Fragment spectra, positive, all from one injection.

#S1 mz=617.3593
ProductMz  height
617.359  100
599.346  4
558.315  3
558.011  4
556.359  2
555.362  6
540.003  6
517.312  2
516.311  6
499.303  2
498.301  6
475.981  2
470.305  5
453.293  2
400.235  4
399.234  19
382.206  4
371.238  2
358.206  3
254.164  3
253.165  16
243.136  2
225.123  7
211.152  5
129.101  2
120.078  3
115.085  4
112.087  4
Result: Ion formula probably C26H49N8O9+. Confidence 0.68. It comes off at 190 s.
Assigned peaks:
  617.359: C26H49N8O9+ precursor
  599.346: C26H47N8O8+ loss of H2O
  555.362: C25H47N8O6+ loss of CH2O3
  516.311: C22H42N7O7+
  498.301: C22H40N7O6+
  254.164: C16H20N3+
  225.123: C11H17N2O3+
  129.101: C6H13N2O+
  115.085: C5H11N2O+

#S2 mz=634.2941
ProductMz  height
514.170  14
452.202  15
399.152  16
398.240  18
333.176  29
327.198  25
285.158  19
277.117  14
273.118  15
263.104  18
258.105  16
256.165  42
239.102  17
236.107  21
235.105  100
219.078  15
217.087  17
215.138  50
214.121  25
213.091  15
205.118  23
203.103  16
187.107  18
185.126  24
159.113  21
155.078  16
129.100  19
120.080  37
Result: Fragments with one fitting formula: 120.080 C8H10N+. Formula: undetermined. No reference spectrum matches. It comes off at 192 s.

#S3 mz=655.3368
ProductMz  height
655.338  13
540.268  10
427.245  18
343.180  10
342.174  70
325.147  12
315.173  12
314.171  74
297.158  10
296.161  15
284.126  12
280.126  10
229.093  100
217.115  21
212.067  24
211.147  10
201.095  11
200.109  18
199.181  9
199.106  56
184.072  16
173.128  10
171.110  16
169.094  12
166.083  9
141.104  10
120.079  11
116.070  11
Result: Ion formula probably C28H47N8O10+. Confidence 0.66. It comes off at 193 s.
Assigned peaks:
  655.338: C28H47N8O10+ precursor
  297.158: C18H21N2O2+
  211.147: C16H19+
  199.181: C11H23N2O+
  199.106: C9H15N2O3+
  184.072: C7H10N3O3+
  173.128: C8H17N2O2+
  120.079: C8H10N+
  116.070: C5H10NO2+

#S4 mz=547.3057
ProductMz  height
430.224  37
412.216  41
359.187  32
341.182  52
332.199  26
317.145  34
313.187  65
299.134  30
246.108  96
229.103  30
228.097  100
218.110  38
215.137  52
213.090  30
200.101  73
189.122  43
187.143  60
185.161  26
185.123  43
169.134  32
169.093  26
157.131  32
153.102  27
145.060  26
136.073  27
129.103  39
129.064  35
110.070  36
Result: Fragments with one fitting formula: 169.134 C9H17N2O+, 145.060 C5H9N2O3+, 129.103 C6H13N2O+. Formula: undetermined. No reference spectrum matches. It comes off at 195 s.

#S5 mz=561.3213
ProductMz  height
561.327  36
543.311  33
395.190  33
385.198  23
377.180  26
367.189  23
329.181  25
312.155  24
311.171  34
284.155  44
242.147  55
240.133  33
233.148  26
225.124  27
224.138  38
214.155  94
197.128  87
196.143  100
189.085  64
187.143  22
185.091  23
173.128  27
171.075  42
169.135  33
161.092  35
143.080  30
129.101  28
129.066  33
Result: Mass differences fit H2O to 543.311. Formula: undetermined. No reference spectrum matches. It comes off at 199 s.

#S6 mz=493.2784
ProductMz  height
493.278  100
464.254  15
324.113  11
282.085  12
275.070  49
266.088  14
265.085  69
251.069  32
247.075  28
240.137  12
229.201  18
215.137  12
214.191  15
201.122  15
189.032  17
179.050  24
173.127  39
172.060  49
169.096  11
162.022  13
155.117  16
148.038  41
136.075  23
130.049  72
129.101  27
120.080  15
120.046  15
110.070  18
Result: [M+H]+ of C28H36N4O4; a weak lead is O=C1C2c3cc(ccc3OC2c2ccc(O)cc2)C2CC(O)=NCCCN1CCCCNCCCN2 or something close to it. This scan alone may not settle the call. Confidence 0.50. It comes off at 200 s.
Chance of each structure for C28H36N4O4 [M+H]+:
  28% O=C1C2c3cc(ccc3OC2c2ccc(O)cc2)C2CC(O)=NCCCN1CCCCNCCCN2
  10% O=C1CC2NCCCNCCCCN(CCCN1)C(=O)C=Cc1ccc(O)c(c1)Oc1ccc2cc1
  9% O=C1CC2NCCCNCCCCN(CCCN1)C(=O)C1c3c(cccc32)OC1c1ccc(O)cc1
  5% O=C1CC2NCCCCNCCCN(CCCN1)C(=O)C1c3cc2ccc3OC1c1ccc(O)cc1
  48% something else
Assigned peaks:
  493.278: C28H37N4O4+ precursor
  464.254: C27H34N3O4+ loss of CH3N
  282.085: C15H12N3O3+
  275.070: C18H11O3+
  265.085: C17H13O3+
  251.069: C16H11O3+
  247.075: C17H11O2+
  240.137: C16H18NO+
  229.201: C11H25N4O+
  215.137: C10H19N2O3+
  214.191: C11H24N3O+
  201.122: C9H17N2O3+
  173.127: C8H17N2O2+
  172.060: C7H10NO4+
  169.096: C8H13N2O2+
  155.117: C8H15N2O+
  148.038: C8H6NO2+
  136.075: C8H10NO+
  130.049: C5H8NO3+
  129.101: C6H13N2O+
  120.080: C8H10N+
  110.070: C5H8N3+

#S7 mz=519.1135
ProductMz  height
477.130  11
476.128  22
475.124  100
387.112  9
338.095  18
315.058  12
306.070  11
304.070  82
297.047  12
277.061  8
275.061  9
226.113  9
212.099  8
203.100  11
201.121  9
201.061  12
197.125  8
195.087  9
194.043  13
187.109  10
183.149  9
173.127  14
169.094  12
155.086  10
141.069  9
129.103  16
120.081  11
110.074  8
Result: C20H24N4NaO9S+; most likely C20H24N4O9S as [M+Na]+. No structure assigned. Class: Carboxylic acids and derivatives. Another ion of the same compound would help confirm this. Confidence 0.74. It comes off at 202 s.
Assigned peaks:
  475.124: C19H24N4NaO7S+ loss of CO2
  212.099: C7H15N3NaO3+
  187.109: C11H16NaO+
  183.149: C10H19N2O+
  173.127: C8H17N2O2+
  169.094: C6H14N2NaO2+
  129.103: C6H13N2O+
  120.081: C8H10N+

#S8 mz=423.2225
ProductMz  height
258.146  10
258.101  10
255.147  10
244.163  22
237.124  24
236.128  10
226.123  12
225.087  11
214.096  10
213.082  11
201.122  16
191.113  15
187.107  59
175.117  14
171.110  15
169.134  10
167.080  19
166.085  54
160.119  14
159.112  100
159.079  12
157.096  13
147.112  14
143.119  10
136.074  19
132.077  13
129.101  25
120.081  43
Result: C20H31N4O6+; most likely C20H30N4O6 as [M+H]+. No structure assigned. Confidence 0.75. It comes off at 202 s.
Chance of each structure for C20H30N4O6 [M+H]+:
  6% CCC(NC(=O)C(N)C(C)O)C(=O)NC(C)C(=O)NC(Cc1ccccc1)C(=O)O (in silico)
  4% Glu-Lys-Phe, NCCCCC(NC(=O)C(N)CCC(=O)O)C(=O)NC(Cc1ccccc1)C(=O)O
  4% CC(NC(=O)C(NC(=O)C(N)CO)C(C)C)C(=O)NC(Cc1ccccc1)C(=O)O (in silico)
  86% something else
Assigned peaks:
  255.147: C16H19N2O+
  244.163: C11H22N3O3+
  237.124: C12H17N2O3+
  236.128: C13H18NO3+
  226.123: C15H16NO+
  225.087: C10H13N2O4+
  214.096: C12H12N3O+
  213.082: C4H13N4O6+
  201.122: C9H17N2O3+
  191.113: C6H15N4O3+
  187.107: C8H15N2O3+
  167.080: C8H11N2O2+
  166.085: C9H12NO2+
  159.112: C7H15N2O2+
  159.079: C11H11O+
  157.096: C7H13N2O2+
  147.112: C6H15N2O2+
  136.074: C8H10NO+
  132.077: C4H10N3O2+
  129.101: C6H13N2O+
  120.081: C8H10N+

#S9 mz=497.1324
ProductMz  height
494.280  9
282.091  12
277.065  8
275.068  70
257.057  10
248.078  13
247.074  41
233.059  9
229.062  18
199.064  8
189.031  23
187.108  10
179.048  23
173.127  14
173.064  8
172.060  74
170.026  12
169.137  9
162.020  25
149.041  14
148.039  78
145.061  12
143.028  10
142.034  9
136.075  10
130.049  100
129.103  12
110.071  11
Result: C20H25N4O9S+; most likely C20H24N4O9S as [M+H]+. No structure assigned. Class: Carboxylic acids and derivatives. Confidence 0.78. It comes off at 203 s.
Chance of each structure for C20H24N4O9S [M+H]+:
  10% CC(=O)NC(CCC(=O)NC(CSC(=O)c1ccccc1NC=O)C(=O)NCC(=O)O)C(=O)O (in silico)
  90% something else
Assigned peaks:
  173.127: C8H17N2O2+
  172.060: C7H10NO4+
  170.026: C7H8NO2S+
  148.039: C8H6NO2+
  145.061: C5H9N2O3+
  143.028: C5H7N2OS+
  142.034: C2H8NO6+
  136.075: C8H10NO+
  130.049: C5H8NO3+
  129.103: C6H13N2O+
  110.071: C5H8N3+

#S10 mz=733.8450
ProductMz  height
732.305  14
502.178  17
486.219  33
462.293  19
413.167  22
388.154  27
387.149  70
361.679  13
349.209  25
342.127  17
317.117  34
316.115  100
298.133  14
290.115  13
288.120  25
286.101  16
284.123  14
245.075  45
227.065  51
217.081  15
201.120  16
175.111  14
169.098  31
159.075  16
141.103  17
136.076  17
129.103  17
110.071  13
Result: Fragments with one fitting formula: 159.075 C6H11N2O3+, 141.103 C7H13N2O+. Formula: undetermined. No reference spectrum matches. It comes off at 204 s.

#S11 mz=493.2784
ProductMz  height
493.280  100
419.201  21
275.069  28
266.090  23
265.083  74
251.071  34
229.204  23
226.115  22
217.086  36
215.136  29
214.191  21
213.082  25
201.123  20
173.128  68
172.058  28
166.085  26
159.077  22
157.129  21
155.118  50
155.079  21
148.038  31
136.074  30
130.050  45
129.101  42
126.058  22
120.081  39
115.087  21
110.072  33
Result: C28H37N4O4+; most likely C28H36N4O4 as [M+H]+. No structure assigned. This scan alone may not settle the call. Confidence 0.85. It comes off at 205 s.
Chance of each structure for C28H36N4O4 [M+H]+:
  28% O=C1C2c3cc(ccc3OC2c2ccc(O)cc2)C2CC(O)=NCCCN1CCCCNCCCN2
  10% O=C1CC2NCCCNCCCCN(CCCN1)C(=O)C=Cc1ccc(O)c(c1)Oc1ccc2cc1
  9% O=C1CC2NCCCNCCCCN(CCCN1)C(=O)C1c3c(cccc32)OC1c1ccc(O)cc1
  5% O=C1CC2NCCCCNCCCN(CCCN1)C(=O)C1c3cc2ccc3OC1c1ccc(O)cc1
  48% something else
Assigned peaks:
  493.280: C28H37N4O4+ precursor
  275.069: C18H11O3+
  266.090: C15H12N3O2+
  265.083: C15H11N3O2+•
  217.086: C13H13O3+
  214.191: C11H24N3O+
  201.123: C9H17N2O3+
  173.128: C8H17N2O2+
  172.058: C5H8N4O3+•
  166.085: C9H12NO2+
  159.077: C6H11N2O3+
  155.118: C8H15N2O+
  148.038: C8H6NO2+
  136.074: C8H10NO+
  130.050: C5H8NO3+
  129.101: C6H13N2O+
  120.081: C8H10N+
  115.087: C5H11N2O+
  110.072: C5H8N3+

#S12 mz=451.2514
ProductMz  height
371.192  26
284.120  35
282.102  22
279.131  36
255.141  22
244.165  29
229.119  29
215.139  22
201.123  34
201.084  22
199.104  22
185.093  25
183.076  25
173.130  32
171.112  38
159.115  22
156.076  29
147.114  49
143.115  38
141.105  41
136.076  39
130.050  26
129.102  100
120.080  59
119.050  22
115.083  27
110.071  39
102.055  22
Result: Fragments with one fitting formula: 136.076 C8H10NO+, 120.080 C8H10N+, 102.055 C4H8NO2+. Formula: undetermined. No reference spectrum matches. It comes off at 208 s.

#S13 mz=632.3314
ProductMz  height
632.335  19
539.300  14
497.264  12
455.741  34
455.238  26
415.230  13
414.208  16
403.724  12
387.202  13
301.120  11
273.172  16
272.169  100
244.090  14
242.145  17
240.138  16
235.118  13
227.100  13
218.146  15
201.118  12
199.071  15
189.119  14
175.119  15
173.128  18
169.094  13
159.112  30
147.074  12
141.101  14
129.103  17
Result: Fragments with one fitting formula: 129.103 C6H13N2O+. Formula: undetermined. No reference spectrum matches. It comes off at 209 s.

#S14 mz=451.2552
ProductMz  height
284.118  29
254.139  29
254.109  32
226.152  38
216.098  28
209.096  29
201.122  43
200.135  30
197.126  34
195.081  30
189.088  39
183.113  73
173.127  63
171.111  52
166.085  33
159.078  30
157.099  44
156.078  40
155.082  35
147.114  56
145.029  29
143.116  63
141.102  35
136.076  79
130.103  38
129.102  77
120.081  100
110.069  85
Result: Fragments with one fitting formula: 141.102 C7H13N2O+, 136.076 C8H10NO+, 120.081 C8H10N+. Formula: undetermined. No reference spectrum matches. It comes off at 211 s.

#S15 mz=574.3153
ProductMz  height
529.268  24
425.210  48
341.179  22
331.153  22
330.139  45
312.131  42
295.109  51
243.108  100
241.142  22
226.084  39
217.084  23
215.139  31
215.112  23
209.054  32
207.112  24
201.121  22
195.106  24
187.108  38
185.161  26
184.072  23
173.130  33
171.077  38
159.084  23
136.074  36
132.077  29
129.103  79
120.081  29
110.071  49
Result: Fragments with one fitting formula: 120.081 C8H10N+. Formula: undetermined. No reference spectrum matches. It comes off at 214 s.

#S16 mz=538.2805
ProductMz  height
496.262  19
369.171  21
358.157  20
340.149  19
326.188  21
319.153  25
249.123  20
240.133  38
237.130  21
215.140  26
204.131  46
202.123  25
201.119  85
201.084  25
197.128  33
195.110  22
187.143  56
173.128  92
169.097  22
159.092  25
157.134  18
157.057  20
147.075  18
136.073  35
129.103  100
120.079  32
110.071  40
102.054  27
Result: Fragments with one fitting formula: 147.075 C5H11N2O3+, 129.103 C6H13N2O+, 102.054 C4H8NO2+. Formula: undetermined. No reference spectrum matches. It comes off at 221 s.

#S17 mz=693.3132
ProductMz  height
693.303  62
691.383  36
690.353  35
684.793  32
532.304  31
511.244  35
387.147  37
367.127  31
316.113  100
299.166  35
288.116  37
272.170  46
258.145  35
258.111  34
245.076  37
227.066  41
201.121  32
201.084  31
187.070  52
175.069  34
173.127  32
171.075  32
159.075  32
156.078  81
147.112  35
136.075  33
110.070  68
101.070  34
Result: Fragments with one fitting formula: 159.075 C6H11N2O3+, 101.070 C4H9N2O+. Formula: undetermined. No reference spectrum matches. It comes off at 223 s.

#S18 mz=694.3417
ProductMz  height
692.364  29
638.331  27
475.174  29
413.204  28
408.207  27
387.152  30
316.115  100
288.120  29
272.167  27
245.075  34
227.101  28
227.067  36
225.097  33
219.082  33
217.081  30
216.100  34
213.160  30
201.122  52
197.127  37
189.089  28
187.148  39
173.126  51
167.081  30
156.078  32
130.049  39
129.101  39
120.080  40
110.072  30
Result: Fragments with one fitting formula: 130.049 C5H8NO3+, 120.080 C8H10N+. Formula: undetermined. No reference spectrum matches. It comes off at 225 s.

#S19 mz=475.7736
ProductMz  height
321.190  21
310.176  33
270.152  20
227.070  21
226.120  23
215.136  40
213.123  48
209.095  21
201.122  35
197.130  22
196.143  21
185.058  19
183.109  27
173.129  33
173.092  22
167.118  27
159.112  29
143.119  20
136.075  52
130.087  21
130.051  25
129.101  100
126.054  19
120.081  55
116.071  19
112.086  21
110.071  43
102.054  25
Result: Fragments with one fitting formula: 167.118 C9H15N2O+, 130.087 C6H12NO2+, 120.081 C8H10N+, 102.054 C4H8NO2+. Formula: undetermined. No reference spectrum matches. It comes off at 226 s.

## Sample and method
Species: Mus musculus
Instrument: maXis
Preparation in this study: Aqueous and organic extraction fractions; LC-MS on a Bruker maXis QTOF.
Extract: aqueous
Title: Mouse dataset
